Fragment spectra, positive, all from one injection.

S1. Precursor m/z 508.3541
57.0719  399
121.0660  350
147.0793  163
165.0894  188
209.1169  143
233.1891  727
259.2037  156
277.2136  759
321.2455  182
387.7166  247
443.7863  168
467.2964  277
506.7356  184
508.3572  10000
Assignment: By mass alone: 121.0660 C8H9O+. No confident formula. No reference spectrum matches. Elutes at 3.8 min.

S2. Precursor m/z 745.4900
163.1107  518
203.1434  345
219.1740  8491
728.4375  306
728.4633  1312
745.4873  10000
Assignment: [M+NH4]+ of C44H61N3O6; best candidate, uncertain: CC(C)(C)c1cc(Cn2c(=O)n(Cc3cc(C(C)(C)C)c(O)c(C(C)(C)C)c3)c(=O)n(Cc3cc(C(C)(C)C)c(O)c(C(C)(C)C)c3)c2=O)ccc1O. Class: Benzene and substituted derivatives. Elutes at 4.3 min.
Possible structures for C44H61N3O6 [M+NH4]+ (probability): CC(C)(C)c1cc(Cn2c(=O)n(Cc3cc(C(C)(C)C)c(O)c(C(C)(C)C)c3)c(=O)n(Cc3cc(C(C)(C)C)c(O)c(C(C)(C)C)c3)c2=O)ccc1O 0.67; other 0.33
Peak assignments: 745.4873 C44H65N4O6+ precursor; 728.4633 C44H62N3O6+ loss of NH3; 219.1740 C15H23O+; 203.1434 C14H19O+

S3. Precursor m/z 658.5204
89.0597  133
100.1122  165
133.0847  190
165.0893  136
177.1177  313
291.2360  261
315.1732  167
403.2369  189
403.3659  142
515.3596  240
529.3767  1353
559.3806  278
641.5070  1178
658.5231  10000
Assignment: By mass alone: 100.1122 C6H14N+, 89.0597 C4H9O2+. No confident formula. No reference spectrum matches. Elutes at 3.9 min.

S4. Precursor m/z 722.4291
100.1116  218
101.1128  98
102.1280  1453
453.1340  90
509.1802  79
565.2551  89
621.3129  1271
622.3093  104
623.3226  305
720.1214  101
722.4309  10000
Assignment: By mass alone: 102.1280 C6H16N+, 100.1116 C6H14N+. No confident formula. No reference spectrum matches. Elutes at 4.6 min.

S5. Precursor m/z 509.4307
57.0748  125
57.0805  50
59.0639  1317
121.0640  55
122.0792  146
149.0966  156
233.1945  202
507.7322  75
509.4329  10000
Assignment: Best ion formula, uncertain: C30H57N2O4+. Another ion of the same compound would help confirm this. Elutes at 3.9 min.

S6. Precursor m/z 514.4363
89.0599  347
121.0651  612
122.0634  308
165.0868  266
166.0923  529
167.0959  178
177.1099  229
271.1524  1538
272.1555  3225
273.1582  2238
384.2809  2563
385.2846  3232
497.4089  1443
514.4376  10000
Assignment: Losses from the precursor: NH3 to 497.4089. By mass alone: 89.0599 C4H9O2+. No confident formula. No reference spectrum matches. Elutes at 3.9 min.

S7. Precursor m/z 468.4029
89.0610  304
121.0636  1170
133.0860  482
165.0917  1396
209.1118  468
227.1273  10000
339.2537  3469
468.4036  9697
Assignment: Best ion formula, uncertain: C28H54NO4+. Class: Benzene and substituted derivatives. Elutes at 3.8 min.
Peak assignments: 468.4036 C28H54NO4+ precursor; 339.2537 C20H35O4+; 227.1273 C12H19O4+; 165.0917 C10H13O2+

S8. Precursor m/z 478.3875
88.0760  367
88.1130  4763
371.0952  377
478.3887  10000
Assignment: Best ion formula, uncertain: C29H52NO4+. Class: Steroids and steroid derivatives. Elutes at 4.2 min.
Peak assignments: 478.3887 C29H52NO4+ precursor; 88.1130 C5H14N+; 88.0760 C4H10NO+

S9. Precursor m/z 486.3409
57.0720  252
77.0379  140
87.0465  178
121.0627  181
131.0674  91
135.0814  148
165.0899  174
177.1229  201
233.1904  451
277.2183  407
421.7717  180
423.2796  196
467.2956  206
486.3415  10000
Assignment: Best ion formula, uncertain: C26H48NO7+. A better scan would help confirm this. Elutes at 3.8 min.

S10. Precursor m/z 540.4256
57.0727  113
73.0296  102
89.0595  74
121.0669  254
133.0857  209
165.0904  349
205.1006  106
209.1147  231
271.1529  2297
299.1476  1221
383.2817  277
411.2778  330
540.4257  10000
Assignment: Best ion formula, uncertain: C31H58NO6+. The call may need more than this one scan. Elutes at 4.1 min.
Peak assignments: 540.4257 C31H58NO6+ precursor; 383.2817 C22H39O5+; 299.1476 C15H23O6+; 271.1529 C14H23O5+; 205.1006 C16H13+; 165.0904 C10H13O2+; 73.0296 C3H5O2+

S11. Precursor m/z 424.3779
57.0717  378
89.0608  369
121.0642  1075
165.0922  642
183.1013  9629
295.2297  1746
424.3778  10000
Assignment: Best ion formula, uncertain: C26H50NO3+. Elutes at 4.0 min.
Peak assignments: 424.3778 C26H50NO3+ precursor; 183.1013 C10H15O3+; 165.0922 C10H13O2+; 121.0642 C8H9O+

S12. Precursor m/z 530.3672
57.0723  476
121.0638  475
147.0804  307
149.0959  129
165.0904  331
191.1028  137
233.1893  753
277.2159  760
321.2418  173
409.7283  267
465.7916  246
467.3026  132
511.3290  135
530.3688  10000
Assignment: C28H52NO8+; most likely C28H48O8 as [M+NH4]+. No structure assigned. Elutes at 3.7 min.
Peak assignments: 530.3688 C28H52NO8+ precursor; 467.3026 C26H43O7+ loss of C2H9NO; 321.2418 C20H33O3+; 277.2159 C18H29O2+; 233.1893 C16H25O+; 165.0904 C10H13O2+; 149.0959 C10H13O+; 147.0804 C10H11O+; 121.0638 C8H9O+

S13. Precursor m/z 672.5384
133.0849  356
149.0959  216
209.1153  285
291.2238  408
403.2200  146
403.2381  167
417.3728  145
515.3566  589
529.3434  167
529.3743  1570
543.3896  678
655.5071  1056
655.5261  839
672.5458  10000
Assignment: Best ion formula, uncertain: C38H74NO8+. The call may need more than this one scan. Elutes at 4.2 min.
Possible structures for C38H70O8 [M+NH4]+ (probability): CCCCCCCCCCCCCCCCCCc1ccc(OCCOCCOCCOCCOCCOCCOCCO)cc1 0.12; other 0.88
Peak assignments: 672.5458 C38H74NO8+ precursor; 543.3896 C30H55O8+; 529.3743 C29H53O8+; 515.3566 C28H51O8+; 149.0959 C10H13O+

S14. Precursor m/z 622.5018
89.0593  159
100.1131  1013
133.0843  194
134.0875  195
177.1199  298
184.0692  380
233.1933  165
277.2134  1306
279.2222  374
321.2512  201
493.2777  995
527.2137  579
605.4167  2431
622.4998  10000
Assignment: By mass alone: 100.1131 C6H14N+, 89.0593 C4H9O2+. No confident formula. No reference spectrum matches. Elutes at 4.2 min.

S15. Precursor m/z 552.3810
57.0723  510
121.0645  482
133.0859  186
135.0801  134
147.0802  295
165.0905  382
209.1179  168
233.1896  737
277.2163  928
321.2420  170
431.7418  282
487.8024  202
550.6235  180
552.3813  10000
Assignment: No confident formula. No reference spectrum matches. Elutes at 3.6 min.

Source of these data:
Sample origin: Rattus norvegicus
Study design: Rats selectively bred for low (LCR) or high (HCR) running capacity were sampled at rest or after 10 minutes of exercise. Mitochondria isolated from gastrocnemius muscle were profiled by lipidomics-style LC-MS. The design compares exercise versus rest and the two lines.
Strain: low capacity runner (LCR)
Treatment: 10 minutes exercise
Method: positive mode
Material: isolated skeletal muscle mitochondria (gastrocnemius)
Title: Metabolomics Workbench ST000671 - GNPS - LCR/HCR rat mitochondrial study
